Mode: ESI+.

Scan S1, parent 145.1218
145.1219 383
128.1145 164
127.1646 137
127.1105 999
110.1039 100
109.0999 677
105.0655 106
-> Ion C8H17O2+, likely [M+H]+ of C8H16O2; structure open. Confidence 0.85. It comes off at 115 s.
Peak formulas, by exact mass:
  109.0999 = C8H13+
  127.1105 = C8H15O+
  145.1219 = C8H17O2+ (precursor)
Structure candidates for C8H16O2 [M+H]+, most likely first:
  Tetrahydro-2,5-dimethyl-2H-pyranmethanol, CC1CCC(C)(CO)OC1: 13%
  other: 87%

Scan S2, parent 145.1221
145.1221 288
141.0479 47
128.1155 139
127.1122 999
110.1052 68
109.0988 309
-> Ion C8H17O2+, likely [M+H]+ of C8H16O2; structure open. A better scan would help confirm this. Confidence 0.82. It comes off at 119 s.
Peak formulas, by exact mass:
  127.1122 = C8H15O+
  145.1221 = C8H17O2+ (precursor)
Structure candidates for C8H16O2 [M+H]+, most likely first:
  Tetrahydro-2,5-dimethyl-2H-pyranmethanol, CC1CCC(C)(CO)OC1: 22%
  1-(2,5-dimethyloxolan-2-yl)ethanol, CC1CCC(C)(C(C)O)O1: 10%
  2,5,6-trimethyloxan-2-ol, CC1CCC(C)(O)OC1C: 3%
  other: 65%

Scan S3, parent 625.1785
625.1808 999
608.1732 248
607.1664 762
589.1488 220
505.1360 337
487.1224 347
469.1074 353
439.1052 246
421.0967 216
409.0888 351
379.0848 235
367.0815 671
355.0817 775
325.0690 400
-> Precursor loses H2O to 607.1664. Ranked ion formulas (unconfirmed): C29H29N4O12+ (score 0.13, explains 100%). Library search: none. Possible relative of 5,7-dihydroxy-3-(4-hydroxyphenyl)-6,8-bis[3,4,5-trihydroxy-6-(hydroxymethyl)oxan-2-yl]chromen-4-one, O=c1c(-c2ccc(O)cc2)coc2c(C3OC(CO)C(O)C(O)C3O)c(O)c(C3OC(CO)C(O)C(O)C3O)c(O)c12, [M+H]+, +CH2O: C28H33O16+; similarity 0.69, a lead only. It comes off at 119 s.

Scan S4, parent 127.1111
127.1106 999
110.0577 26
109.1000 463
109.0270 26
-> Ion formula C8H15O+; adduct and structure open. A better scan would help confirm this. Confidence 0.98. It comes off at 120 s.
Peak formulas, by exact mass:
  109.1000 = C8H13+
  127.1106 = C8H15O+ (precursor)

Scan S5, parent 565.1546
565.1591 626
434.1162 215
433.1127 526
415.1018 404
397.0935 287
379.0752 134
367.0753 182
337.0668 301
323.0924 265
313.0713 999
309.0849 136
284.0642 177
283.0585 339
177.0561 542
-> [M+H]+ of C26H28O14; a weak lead is Isovitexin 2''-O-arabinoside, O=c1cc(-c2ccc(O)cc2)oc2cc(O)c(C3OC(CO)C(O)C(O)C3OC3OCC(O)C(O)C3O)c(O)c12 or something close to it. Confidence 0.68. It comes off at 121 s.
Peak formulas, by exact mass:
  283.0585 = C16H11O5+
  313.0713 = C17H13O6+
  323.0924 = C19H15O5+
  337.0668 = C19H13O6+
  415.1018 = C21H19O9+
  433.1127 = C21H21O10+
  565.1591 = C26H29O14+ (precursor)

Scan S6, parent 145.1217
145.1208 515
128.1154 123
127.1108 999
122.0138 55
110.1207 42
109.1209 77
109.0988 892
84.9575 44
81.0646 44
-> Ion formula C8H17O2+; adduct and structure open. A better scan would help confirm this. It comes off at 121 s.

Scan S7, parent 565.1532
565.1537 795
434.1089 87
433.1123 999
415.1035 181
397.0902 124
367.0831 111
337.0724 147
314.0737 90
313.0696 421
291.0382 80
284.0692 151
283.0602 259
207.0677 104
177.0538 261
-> [M+H]+ of C26H28O14; a weak lead is O=c1cc(-c2ccc(O)cc2)oc2c(C3OC(CO)C(O)C(O)C3OC3OC(CO)C(O)C3O)c(O)cc(O)c12 or something close to it. Likely class: Flavonoids. Confidence 0.52. It comes off at 125 s.
Peak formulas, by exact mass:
  177.0538 = C10H9O3+
  283.0602 = C16H11O5+
  313.0696 = C17H13O6+
  397.0902 = C21H17O8+
  433.1123 = C21H21O10+
  565.1537 = C26H29O14+ (precursor)
Structure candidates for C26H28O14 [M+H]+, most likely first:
  Isovitexin 2''-O-arabinoside, O=c1cc(-c2ccc(O)cc2)oc2cc(O)c(C3OC(CO)C(O)C(O)C3OC3OCC(O)C(O)C3O)c(O)c12: 10%
  O=c1cc(-c2ccc(O)cc2)oc2c(C3OC(CO)C(O)C(O)C3OC3OCC(O)C(O)C3O)c(O)cc(O)c12: 6%
  O=c1cc(-c2ccc(O)cc2)oc2c(C3OC(CO)C(O)C(O)C3OC3OC(CO)C(O)C3O)c(O)cc(O)c12: 4%
  other: 80%

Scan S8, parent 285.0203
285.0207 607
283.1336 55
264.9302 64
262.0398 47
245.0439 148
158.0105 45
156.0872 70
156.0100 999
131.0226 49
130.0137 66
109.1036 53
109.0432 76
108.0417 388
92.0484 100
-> [M+H]+ of C10H9ClN4O2S; probably Sulfachloropyridazine, Nc1ccc(S(=O)(=O)Nc2ccc(Cl)nn2)cc1 or a near isomer. Confidence 0.88. It comes off at 134 s.
Peak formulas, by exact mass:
  92.0484 = C6H6N+
  156.0100 = C6H6NO2S+
  158.0105 = C5H5ClN3O+
  285.0207 = C10H10ClN4O2S+ (precursor)
Structure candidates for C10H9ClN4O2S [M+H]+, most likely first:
  Sulfaclozine, Nc1ccc(S(=O)(=O)Nc2cncc(Cl)n2)cc1: 30%
  Sulfachloropyridazine, Nc1ccc(S(=O)(=O)Nc2ccc(Cl)nn2)cc1: 25%
  sulfachlorpyrazine, Nc1ccc(S(=O)(=O)Nc2cnc(Cl)cn2)cc1: 3%
  other: 42%

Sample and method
Organism: Citrus sinensis
Instrument: maXis 4G
Extract: ethanol (100%)
Material: leaf
Data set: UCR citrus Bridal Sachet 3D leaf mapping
